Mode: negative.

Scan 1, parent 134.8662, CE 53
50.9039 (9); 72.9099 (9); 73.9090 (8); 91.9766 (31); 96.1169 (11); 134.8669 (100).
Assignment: Likely inorganic or metal-containing ion. Confidence 0.65. Elutes at 7.0 min.

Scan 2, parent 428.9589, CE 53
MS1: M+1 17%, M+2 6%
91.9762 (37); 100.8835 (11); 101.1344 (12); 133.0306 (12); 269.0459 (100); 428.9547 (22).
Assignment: Best ion formula, uncertain: C15H9O11S2-. Some main peaks are unassigned, so the spectrum may be mixed. Elutes at 7.0 min.

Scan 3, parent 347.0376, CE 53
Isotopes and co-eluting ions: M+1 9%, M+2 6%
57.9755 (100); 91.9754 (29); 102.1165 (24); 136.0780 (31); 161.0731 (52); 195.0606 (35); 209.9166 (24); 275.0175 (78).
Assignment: Candidate ion formulas, none certain: C12H15N2O6S2-, score 0.21. Elutes at 7.4 min.

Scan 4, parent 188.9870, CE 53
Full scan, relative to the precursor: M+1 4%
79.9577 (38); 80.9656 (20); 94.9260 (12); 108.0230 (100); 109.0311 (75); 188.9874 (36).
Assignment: Composition C6H5O5S-; not identified further. Elutes at 6.3 min.

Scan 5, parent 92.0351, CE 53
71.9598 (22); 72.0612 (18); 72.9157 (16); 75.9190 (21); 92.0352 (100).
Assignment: Best ion formula, uncertain: C2H6NO3-. Elutes at 5.9 min.

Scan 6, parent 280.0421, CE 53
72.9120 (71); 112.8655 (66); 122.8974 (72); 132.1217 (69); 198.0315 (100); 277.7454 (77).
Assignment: Likely inorganic or metal-containing ion. Confidence 0.65. Elutes at 5.4 min.

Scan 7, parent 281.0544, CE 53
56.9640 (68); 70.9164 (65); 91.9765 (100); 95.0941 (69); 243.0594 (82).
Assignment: Likely inorganic or metal-containing ion. Confidence 0.65. The spectrum may be mixed. Elutes at 5.4 min.

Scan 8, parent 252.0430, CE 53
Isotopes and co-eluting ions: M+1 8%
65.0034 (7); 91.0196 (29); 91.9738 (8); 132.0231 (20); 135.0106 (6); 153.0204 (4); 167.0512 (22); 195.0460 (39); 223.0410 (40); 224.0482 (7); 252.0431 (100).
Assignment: Candidate ion formulas, none certain: C12H11ClNO3-, score 0.33. Mass differences fit CO to 224.0482. Elutes at 7.5 min.

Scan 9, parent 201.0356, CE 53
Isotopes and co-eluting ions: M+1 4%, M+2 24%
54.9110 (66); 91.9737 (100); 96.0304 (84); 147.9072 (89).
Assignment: Likely inorganic or metal-containing ion. Confidence 0.65. Elutes at 6.5 min.

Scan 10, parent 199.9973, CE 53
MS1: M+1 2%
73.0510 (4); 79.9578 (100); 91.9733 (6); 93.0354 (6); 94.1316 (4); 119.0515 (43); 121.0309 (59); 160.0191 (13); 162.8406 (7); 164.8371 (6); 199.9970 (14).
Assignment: Likely multiply charged ion. This ion alone may not settle the call. Confidence 0.90. Elutes at 7.5 min.

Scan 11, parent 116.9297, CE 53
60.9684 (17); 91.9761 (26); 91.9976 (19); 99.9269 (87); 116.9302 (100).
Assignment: Likely inorganic or metal-containing ion. Confidence 0.65. The spectrum may be mixed. Elutes at 5.5 min.

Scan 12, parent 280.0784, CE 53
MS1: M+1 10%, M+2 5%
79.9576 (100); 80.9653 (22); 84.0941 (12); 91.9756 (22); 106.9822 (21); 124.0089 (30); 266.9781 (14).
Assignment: Likely calcium adduct ion: CaC13H19NOCl-. Confidence 0.52. Elutes at 6.0 min.

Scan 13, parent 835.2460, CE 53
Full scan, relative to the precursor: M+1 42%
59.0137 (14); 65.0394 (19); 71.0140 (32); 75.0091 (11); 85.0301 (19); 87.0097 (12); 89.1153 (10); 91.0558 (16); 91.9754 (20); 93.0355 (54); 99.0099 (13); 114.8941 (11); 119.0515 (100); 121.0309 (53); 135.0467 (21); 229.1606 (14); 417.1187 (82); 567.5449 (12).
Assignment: The ion at 417.1187 would be the monomer if this is a proton-bound dimer. Elutes at 6.6 min.

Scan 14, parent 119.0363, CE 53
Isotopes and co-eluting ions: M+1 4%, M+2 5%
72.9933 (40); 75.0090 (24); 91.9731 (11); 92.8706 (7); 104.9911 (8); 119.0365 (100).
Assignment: Best ion formula, uncertain: C5H3N4-. Elutes at 6.1 min.

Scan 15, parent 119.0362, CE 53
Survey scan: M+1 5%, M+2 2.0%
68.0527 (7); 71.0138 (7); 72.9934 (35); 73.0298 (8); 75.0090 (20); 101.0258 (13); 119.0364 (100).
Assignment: Mass differences fit H2O to 101.0258. Elutes at 5.3 min.

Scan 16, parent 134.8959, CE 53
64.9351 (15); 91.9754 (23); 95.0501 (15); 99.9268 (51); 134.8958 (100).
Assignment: Likely inorganic or metal-containing ion. Confidence 0.65. The spectrum may be mixed. Elutes at 5.4 min.

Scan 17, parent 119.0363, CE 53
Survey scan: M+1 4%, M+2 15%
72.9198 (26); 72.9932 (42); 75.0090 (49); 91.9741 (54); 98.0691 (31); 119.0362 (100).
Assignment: Best ion formula, uncertain: C5H3N4-. Some main peaks are unassigned, so the spectrum may be mixed. Elutes at 7.3 min.

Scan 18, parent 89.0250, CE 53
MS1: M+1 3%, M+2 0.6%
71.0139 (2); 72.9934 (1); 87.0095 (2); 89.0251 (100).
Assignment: C3H5O3-; most likely C3H6O3 as [M-H]-. No structure assigned. Confidence 0.84. Elutes at 5.9 min.
Peak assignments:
  89.0251 C3H5O3- (precursor)
  72.9934 C2HO3- (loss of CH4)
  71.0139 C3H3O2- (loss of H2O)
Possible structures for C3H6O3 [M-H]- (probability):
  12% Lactic acid, CC(O)C(=O)O
  8% 1,1-dihydroxypropan-2-one, CC(=O)C(O)O
  6% Dihydroxyacetone, O=C(CO)CO
  5% prop-2-ene-1,1,2-triol, C=C(O)C(O)O
  4% 3,3-dihydroxypropanal, O=CCC(O)O
  65% none of these

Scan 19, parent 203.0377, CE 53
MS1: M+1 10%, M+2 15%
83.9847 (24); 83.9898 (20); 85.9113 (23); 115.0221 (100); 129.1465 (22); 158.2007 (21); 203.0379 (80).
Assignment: Best ion formula, uncertain: C8H11O4S-. Confidence 0.62. Elutes at 6.4 min.
Peak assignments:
  203.0379 C8H11O4S- (precursor)
  115.0221 C5H7OS- (loss of C3H4O3)
  83.9847 C3O3-•

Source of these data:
Sample origin: Rattus norvegicus
MS platform: Thermo Q Exactive Orbitrap
Time: 3 weeks treatment
Health: control (group housed)
Material: serum
Treatment: vehicle (saline)
Run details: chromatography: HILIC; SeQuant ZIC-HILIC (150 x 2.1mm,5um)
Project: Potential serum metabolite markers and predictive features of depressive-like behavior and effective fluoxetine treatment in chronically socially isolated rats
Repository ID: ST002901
